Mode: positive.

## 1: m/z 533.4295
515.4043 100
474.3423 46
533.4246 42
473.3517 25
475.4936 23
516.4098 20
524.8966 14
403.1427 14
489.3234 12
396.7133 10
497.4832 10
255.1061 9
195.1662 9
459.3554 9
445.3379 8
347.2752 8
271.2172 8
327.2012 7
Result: Ion formula probably C32H57N2O4+. Retention time: 1182 s.

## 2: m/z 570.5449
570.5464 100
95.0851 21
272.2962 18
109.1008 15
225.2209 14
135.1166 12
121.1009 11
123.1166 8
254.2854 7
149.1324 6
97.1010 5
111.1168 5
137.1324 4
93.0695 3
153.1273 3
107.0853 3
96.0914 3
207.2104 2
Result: Fragments with one fitting formula: 153.1273 C10H17O+, 149.1324 C11H17+, 137.1324 C10H17+, 135.1166 C10H15+, 123.1166 C9H15+, 121.1009 C9H13+, 111.1168 C8H15+, 109.1008 C8H13+, 107.0853 C8H11+, 97.1010 C7H13+, 95.0851 C7H11+, 93.0695 C7H9+. Retention time: 1186 s.

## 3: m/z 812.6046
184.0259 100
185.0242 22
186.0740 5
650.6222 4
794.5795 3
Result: Ion formula probably C46H85NO8P+. The selected precursor is its M+2 isotope peak. Retention time: 1208 s.

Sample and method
MS platform: LTQ Velos ETD
Run type: pooled QC
Method: lipidomics LC-MS/MS positive mode
Title: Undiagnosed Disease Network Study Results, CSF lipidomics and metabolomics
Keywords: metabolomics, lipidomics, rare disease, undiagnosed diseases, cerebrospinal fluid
